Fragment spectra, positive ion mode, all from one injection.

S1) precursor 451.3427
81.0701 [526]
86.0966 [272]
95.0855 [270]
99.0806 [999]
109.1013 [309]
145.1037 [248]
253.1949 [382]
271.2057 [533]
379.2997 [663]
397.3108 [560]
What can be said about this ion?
Mass differences fit 3 H2O to 397.3108. Low-mass fragments fit 109.1013 C8H13+, 95.0855 C7H11+, 86.0966 C5H12N+, 81.0701 C6H9+. Possible markers: 86.0966 (leucine or isoleucine immonium). Candidate ion formulas, none certain: C28H43N4O+ 0.15. RT = 3.4 min

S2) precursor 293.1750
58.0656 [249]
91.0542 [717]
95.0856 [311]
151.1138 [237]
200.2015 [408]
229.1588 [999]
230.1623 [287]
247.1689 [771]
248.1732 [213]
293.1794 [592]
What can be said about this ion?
Mass differences fit CH2O2 to 247.1689, CH2O2 + H2O to 229.1588. Low-mass fragments fit 95.0856 C7H11+, 91.0542 C7H7+, 58.0656 C3H8N+. Possible markers: 91.0542 (benzyl or tropylium). RT = 3.4 min

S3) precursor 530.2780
93.0698 [82] C7H9+
95.0855 [138] C7H11+
107.0857 [62] C8H11+
109.1013 [57] C8H13+
126.0222 [756] C2H8NO3S+
147.1169 [61] C11H15+
387.2531 [999] C24H35O4+
388.2566 [301]
512.2687 [257] C26H42NO7S+ (loss of H2O)
513.2714 [96]
Annotation?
Tentative composition C26H44NO8S+. (p = 0.88). RT = 3.4 min

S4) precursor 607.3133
86.0965 [161] C5H12N+
166.0861 [111] C9H12NO2+
180.1022 [240] C10H14NO2+
287.1384 [132] C16H19N2O3+
301.1539 [999] C17H21N2O3+
302.1579 [177]
303.1743 [113] C22H23O+
315.1340 [85] C17H19N2O4+
317.1495 [161] C17H21N2O4+
482.2281 [118] C26H32N3O6+
Best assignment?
C33H43N4O7+; most likely C33H42N4O7 as [M+H]+. No structure assigned. Class: Tetrapyrroles and derivatives. (p = 0.72). RT = 3.4 min

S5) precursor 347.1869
148.0757 [141]
201.0913 [585] C13H13O2+
211.1119 [246] C15H15O+
267.1738 [999] C19H23O+ (loss of CH4O4)
268.1772 [129]
283.1689 [173] C19H23O2+ (loss of CH2O2 + H2O)
285.1843 [339] C19H25O2+ (loss of CH2O3)
313.1794 [149]
329.1745 [408] C20H25O4+ (loss of H2O)
331.1898 [373]
Which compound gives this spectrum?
Tentative composition C20H27O5+. (p = 0.80). RT = 3.4 min

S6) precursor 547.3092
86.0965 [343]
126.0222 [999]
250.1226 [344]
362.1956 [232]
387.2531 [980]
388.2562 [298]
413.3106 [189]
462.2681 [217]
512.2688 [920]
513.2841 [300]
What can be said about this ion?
Low-mass fragments fit 86.0965 C5H12N+. Possible markers: 86.0965 (leucine or isoleucine immonium). RT = 3.4 min

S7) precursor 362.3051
58.0656 [153] C3H8N+
91.0542 [511] C7H7+
109.1014 [86] C8H13+
126.0222 [95]
238.1075 [76]
254.2476 [121] C16H32NO+
270.2424 [202] C16H32NO2+ (loss of C7H8)
281.1534 [89]
345.1765 [73]
362.3054 [999] C23H40NO2+ precursor
Annotation?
[M]+ of C23H40NO2; a weak lead is C[N+](C)(CCCCCCCCCCCCCC(=O)O)Cc1ccccc1 or something close to it. Class: Benzene and substituted derivatives. (p = 0.50). RT = 3.5 min.
Candidates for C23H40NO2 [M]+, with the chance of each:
C[N+](C)(CCCCCCCCCCCCCC(=O)O)Cc1ccccc1, p=23%
none of these, p=77%

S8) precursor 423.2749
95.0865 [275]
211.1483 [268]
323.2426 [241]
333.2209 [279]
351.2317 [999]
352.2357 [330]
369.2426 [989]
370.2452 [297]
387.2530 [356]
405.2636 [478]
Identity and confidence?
Mass differences fit H2O to 405.2636, 2 H2O to 387.2530, 3 H2O to 369.2426. Low-mass fragments fit 95.0865 C7H11+. RT = 3.5 min

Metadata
Source: Mus musculus
Acquired on: Q-Exactive
Study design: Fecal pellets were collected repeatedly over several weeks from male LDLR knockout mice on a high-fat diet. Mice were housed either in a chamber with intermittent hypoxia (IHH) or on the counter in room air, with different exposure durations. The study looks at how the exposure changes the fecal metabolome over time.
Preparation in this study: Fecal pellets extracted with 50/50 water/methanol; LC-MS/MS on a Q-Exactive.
Run details: cage: 8; genotype: LDLR knockout; medium: high-fat diet; latitude and longitude as deposited: 32.84 N, 117.26 W; extract: 50/50 water/methanol; time: collection 4; dose: 6 weeks; treatment: room air control; material: feces; setting: On counter
Data set: Mouse Fecal Metabolites
Keywords: Mouse, Fecal, Feces
